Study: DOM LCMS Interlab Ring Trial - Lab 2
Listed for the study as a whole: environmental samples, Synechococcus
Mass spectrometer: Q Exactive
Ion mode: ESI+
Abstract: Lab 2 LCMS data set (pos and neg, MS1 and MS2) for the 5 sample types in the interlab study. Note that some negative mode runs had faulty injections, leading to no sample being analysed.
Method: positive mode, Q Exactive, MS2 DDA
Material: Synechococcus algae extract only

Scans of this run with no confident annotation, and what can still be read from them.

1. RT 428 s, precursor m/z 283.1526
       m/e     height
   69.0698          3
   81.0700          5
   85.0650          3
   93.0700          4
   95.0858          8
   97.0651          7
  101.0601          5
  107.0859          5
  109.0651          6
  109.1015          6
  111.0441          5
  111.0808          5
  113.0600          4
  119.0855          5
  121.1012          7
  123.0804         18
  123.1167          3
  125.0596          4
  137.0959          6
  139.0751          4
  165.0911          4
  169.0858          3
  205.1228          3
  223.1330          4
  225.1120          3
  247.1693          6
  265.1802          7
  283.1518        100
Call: Low-mass fragments fit 125.0596 C7H9O2+, 123.1167 C9H15+, 119.0855 C9H11+, 113.0600 C6H9O2+, 111.0808 C7H11O+, 111.0441 C6H7O2+, 109.1015 C8H13+, 109.0651 C7H9O+, 107.0859 C8H11+, 101.0601 C5H9O2+, 97.0651 C6H9O+, 95.0858 C7H11+, 93.0700 C7H9+, 85.0650 C5H9O+, 81.0700 C6H9+, 69.0698 C5H9+.

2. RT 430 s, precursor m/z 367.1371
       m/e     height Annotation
   95.0494          8   C6H7O+
   95.0858         10   C7H11+
   97.0653         16   C6H9O+
   99.0444         14  C5H7O2+
  101.0601          6  C5H9O2+
  107.0859          8   C8H11+
  109.0650         11   C7H9O+
  109.1013         10   C8H13+
  111.0807         10  C7H11O+
  113.0599          7  C6H9O2+
  123.0418         14 C5H8NaO2+
  123.0804         28
  135.1172          6  C10H15+
  137.0959         11
  153.0912         15 C9H13O2+
  155.0702          8 C8H11O3+
  179.1059          8 C11H15O2+ (loss of C5H9NaO6)
  195.0626         41 C8H12NaO4+ (loss of C8H12O4)
  195.1012         32 C11H15O3+ (loss of C5H9NaO5)
  205.1222          7 C13H17O2+ (loss of C3H7NaO6)
  209.0781          6 C9H14NaO4+ (loss of C7H10O4)
  223.1328          7 C13H19O3+ (loss of C3H5NaO5)
  265.1416         11 C13H22NaO4+ (loss of C3H2O4)
  279.1574          9 C14H24NaO4+ (loss of C2O4)
  281.0997         53 C12H18NaO6+ (loss of C4H6O2)
  331.1891          7
  349.1986          7
  367.1359        100 C16H24NaO8+ (precursor)
Call: Tentative composition C16H24NaO8+. Confidence 0.78.

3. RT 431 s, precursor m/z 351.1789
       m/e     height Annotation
   55.0545          3    C4H7+
   69.0700          3    C5H9+
   81.0701          5    C6H9+
   85.0649          3   C5H9O+
   85.1014          2   C6H13+
   93.0703          4    C7H9+
   95.0494          4   C6H7O+
   95.0857          4   C7H11+
   97.0651          4   C6H9O+
   99.0444          4  C5H7O2+
  101.0603          5  C5H9O2+
  107.0859          5   C8H11+
  109.0651          3   C7H9O+
  109.1016          7   C8H13+
  111.0444          3  C6H7O2+
  111.0808          3  C7H11O+
  119.0855          3   C9H11+
  121.1012          5
  123.0805         11
  127.0755          3 C7H11O2+
  133.1013          4  C10H13+
  137.0961          5
  139.0754          3 C8H11O2+
  179.1068          3 C11H15O2+ (loss of C6H13NaO4)
  293.1364          4 C14H22NaO5+ (loss of C3H6O)
  333.2070          4
  333.2912          3
  351.1779        100 C17H28NaO6+ (precursor)
Call: Tentative composition C17H28NaO6+. Another ion of the same compound would help confirm this. Confidence 0.54.

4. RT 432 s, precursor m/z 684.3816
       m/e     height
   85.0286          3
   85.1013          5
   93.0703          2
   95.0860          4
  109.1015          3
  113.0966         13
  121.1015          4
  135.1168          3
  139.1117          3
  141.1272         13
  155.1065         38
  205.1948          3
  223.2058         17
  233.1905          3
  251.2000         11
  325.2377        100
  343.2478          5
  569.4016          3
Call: Ranked ion formulas (unconfirmed): C31H58NO15+ (97% of fragment height). If right, neutral C31H54O15, [M+NH4]+. Assuming C31H58NO15+: fragment formulas: 343.2478 C19H35O5+, 325.2377 C19H33O4+, 251.2000 C16H27O2+, 223.2058 C15H27O+, 155.1065 C9H15O2+, 141.1272 C9H17O+, 113.0966 C7H13O+, 95.0860 C7H11+, 85.1013 C6H13+.

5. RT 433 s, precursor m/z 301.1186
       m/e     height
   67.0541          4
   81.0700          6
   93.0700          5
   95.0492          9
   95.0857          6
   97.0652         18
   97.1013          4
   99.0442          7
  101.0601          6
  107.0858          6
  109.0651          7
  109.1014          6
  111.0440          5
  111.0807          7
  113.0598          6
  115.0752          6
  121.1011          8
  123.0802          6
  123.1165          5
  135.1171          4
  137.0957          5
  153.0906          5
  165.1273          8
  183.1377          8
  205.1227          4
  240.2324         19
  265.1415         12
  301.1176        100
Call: Mass differences fit HCl to 265.1415. Low-mass fragments fit 165.1273 C11H17O+, 135.1171 C10H15+, 123.1165 C9H15+, 115.0752 C6H11O2+, 113.0598 C6H9O2+, 111.0807 C7H11O+, 111.0440 C6H7O2+, 109.1014 C8H13+, 109.0651 C7H9O+, 107.0858 C8H11+, 101.0601 C5H9O2+, 99.0442 C5H7O2+, 97.1013 C7H13+, 97.0652 C6H9O+, 95.0857 C7H11+, 95.0492 C6H7O+, 93.0700 C7H9+, 81.0700 C6H9+, 67.0541 C5H7+.

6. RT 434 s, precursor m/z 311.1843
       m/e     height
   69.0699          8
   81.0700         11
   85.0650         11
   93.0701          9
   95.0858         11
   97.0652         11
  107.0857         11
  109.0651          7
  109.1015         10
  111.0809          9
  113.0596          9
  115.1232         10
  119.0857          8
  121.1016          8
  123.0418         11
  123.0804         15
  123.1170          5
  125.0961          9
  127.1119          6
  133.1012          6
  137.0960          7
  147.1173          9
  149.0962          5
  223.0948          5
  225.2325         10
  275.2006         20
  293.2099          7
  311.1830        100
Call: Low-mass fragments fit 149.0962 C10H13O+, 147.1173 C11H15+, 133.1012 C10H13+, 127.1119 C8H15O+, 123.1170 C9H15+, 119.0857 C9H11+, 115.1232 C6H15N2+, 113.0596 C6H9O2+, 111.0809 C7H11O+, 109.1015 C8H13+, 109.0651 C7H9O+, 107.0857 C8H11+, 97.0652 C6H9O+, 95.0858 C7H11+, 93.0701 C7H9+, 85.0650 C5H9O+, 81.0700 C6H9+, 69.0699 C5H9+.

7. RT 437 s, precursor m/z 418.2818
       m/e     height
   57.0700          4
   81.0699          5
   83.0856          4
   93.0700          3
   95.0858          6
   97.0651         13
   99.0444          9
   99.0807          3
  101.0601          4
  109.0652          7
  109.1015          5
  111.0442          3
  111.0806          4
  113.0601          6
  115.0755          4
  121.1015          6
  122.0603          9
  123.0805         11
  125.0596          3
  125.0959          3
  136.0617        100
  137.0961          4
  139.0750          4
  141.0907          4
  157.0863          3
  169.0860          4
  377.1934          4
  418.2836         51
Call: Low-mass fragments fit 136.0617 C5H6N5+, 122.0603 C7H8NO+, 113.0601 C6H9O2+, 109.1015 C8H13+, 109.0652 C7H9O+, 99.0444 C5H7O2+, 97.0651 C6H9O+, 95.0858 C7H11+. Ranked ion formulas (unconfirmed): C22H36N5O3+ (97% of fragment height).

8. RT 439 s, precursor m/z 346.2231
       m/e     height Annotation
   85.0653         15   C5H9O+
   93.0706         14    C7H9+
   95.0859         19   C7H11+
   97.0653         28   C6H9O+
   99.0446         23  C5H7O2+
  101.0599         18  C5H9O2+
  107.0862         12   C8H11+
  109.0650         19   C7H9O+
  109.1015         18   C8H13+
  111.0441         27  C6H7O2+
  111.0808         24  C7H11O+
  113.0600         31  C6H9O2+
  119.0858         13   C9H11+
  121.1009         18
  123.0805         45
  125.0965         14
  135.1171         15  C10H15+
  141.0908         29 C8H13O2+
  153.1278         16 C10H17O+ (loss of C7H15NO5)
  163.1117         27 C11H15O+ (loss of C6H17NO5)
  169.0859         29 C9H13O3+ (loss of C8H19NO3)
  181.1222         40 C11H17O2+ (loss of C6H15NO4)
  191.1062         41
  209.1173         15
  227.1279        100 C12H19O4+ (loss of C5H13NO2)
  311.1872         21
  328.2646         16
  329.1973         14 C17H29O6+ (loss of NH3)
Call: Tentative composition C17H32NO6+. Confidence 0.60.
